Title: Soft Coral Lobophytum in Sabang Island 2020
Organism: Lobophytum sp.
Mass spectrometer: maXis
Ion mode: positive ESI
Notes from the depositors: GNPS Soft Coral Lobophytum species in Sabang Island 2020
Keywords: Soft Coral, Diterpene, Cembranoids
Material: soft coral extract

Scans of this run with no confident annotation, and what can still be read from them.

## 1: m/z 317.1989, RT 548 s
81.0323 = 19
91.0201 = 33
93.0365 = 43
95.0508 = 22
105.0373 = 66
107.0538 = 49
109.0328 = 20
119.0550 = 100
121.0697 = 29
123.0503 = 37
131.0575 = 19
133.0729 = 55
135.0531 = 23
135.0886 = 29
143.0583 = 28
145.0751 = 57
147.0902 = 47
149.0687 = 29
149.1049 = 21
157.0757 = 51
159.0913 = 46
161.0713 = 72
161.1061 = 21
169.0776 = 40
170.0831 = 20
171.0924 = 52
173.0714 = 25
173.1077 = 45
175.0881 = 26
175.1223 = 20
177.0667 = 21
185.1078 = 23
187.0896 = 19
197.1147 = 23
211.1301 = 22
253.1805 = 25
No formula scored well. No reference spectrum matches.

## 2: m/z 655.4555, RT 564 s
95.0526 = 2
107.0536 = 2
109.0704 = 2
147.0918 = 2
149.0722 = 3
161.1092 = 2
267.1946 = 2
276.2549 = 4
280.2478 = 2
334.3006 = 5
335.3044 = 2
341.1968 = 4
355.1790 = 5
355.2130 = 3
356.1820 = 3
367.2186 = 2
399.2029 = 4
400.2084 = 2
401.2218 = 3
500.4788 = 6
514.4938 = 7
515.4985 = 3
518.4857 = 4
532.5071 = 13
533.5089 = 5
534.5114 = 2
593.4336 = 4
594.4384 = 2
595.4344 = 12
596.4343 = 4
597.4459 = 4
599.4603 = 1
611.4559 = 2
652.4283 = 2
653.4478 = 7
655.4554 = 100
Losses from the precursor: C2H4O2 to 595.4344. No formula scored well. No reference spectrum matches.

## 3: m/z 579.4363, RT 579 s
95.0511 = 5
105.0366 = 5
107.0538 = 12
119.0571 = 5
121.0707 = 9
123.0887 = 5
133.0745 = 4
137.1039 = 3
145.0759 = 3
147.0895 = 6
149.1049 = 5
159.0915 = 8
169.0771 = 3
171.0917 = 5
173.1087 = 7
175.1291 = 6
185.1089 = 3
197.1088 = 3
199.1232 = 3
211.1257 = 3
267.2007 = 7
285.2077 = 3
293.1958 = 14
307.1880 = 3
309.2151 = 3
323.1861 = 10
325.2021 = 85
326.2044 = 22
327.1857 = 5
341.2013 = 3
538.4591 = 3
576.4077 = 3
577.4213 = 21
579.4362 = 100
No formula scored well. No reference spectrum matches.

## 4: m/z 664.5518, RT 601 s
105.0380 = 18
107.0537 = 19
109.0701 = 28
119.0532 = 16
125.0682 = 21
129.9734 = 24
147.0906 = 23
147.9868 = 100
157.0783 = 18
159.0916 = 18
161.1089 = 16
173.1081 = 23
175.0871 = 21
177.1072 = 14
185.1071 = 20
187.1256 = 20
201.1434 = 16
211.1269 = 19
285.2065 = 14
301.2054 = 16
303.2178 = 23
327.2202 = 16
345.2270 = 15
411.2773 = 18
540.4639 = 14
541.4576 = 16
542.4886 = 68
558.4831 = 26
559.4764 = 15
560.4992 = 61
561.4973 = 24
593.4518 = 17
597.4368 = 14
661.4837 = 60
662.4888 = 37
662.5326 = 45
Ion formula probably C40H74NO6+.

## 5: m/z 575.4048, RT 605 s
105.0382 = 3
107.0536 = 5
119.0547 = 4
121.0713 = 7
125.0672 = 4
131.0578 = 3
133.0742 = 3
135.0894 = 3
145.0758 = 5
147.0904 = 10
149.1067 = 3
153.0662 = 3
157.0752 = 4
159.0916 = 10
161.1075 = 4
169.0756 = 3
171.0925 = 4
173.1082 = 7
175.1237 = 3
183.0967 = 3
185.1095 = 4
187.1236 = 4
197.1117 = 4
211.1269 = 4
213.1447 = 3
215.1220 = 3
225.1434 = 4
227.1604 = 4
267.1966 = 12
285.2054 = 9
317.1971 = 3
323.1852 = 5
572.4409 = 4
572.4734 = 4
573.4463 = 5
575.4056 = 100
Low-mass fragments fit 161.1075 C10H13N2+, 153.0662 C7H9N2O2+. No formula scored well. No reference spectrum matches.

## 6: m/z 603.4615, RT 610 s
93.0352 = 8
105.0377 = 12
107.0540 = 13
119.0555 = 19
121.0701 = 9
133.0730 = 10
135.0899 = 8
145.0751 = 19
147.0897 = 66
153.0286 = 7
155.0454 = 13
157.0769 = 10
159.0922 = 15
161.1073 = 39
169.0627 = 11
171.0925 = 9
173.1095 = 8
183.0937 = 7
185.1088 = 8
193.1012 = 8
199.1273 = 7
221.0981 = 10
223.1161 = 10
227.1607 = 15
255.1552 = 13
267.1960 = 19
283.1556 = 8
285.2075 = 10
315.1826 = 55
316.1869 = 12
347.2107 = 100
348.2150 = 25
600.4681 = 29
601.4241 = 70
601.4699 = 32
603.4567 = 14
Low-mass fragments fit 161.1073 C10H13N2+, 155.0454 C6H7N2O3+. No formula scored well. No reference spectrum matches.

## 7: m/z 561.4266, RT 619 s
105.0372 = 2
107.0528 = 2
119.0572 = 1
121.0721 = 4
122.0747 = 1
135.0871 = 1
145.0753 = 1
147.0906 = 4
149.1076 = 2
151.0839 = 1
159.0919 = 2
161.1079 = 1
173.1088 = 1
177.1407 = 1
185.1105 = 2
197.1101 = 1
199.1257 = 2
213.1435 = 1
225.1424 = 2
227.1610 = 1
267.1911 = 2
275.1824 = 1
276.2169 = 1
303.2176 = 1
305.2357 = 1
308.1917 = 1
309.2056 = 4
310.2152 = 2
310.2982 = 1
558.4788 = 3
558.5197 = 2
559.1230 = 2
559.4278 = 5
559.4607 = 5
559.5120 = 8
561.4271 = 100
Low-mass fragments fit 149.1076 C9H13N2+. No formula scored well. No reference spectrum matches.

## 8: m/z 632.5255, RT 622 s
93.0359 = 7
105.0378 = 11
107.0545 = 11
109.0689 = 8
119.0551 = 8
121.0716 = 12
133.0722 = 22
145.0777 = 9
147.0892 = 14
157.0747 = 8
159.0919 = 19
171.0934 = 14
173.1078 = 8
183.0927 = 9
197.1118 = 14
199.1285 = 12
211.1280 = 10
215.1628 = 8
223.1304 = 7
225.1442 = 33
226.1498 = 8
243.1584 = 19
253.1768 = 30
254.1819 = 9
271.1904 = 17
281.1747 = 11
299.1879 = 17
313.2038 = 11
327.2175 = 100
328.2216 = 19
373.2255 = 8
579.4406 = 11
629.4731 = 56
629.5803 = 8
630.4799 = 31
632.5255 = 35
No formula scored well. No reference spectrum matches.

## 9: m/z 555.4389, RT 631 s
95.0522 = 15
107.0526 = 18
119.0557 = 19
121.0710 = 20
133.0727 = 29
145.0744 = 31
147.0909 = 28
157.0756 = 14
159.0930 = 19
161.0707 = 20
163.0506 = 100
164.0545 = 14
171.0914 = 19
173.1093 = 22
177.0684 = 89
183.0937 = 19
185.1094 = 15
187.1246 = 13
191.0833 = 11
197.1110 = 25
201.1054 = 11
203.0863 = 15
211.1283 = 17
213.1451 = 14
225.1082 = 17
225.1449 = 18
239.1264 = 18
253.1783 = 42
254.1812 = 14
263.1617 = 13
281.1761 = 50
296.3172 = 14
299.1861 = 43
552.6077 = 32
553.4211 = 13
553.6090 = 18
No formula scored well. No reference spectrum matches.
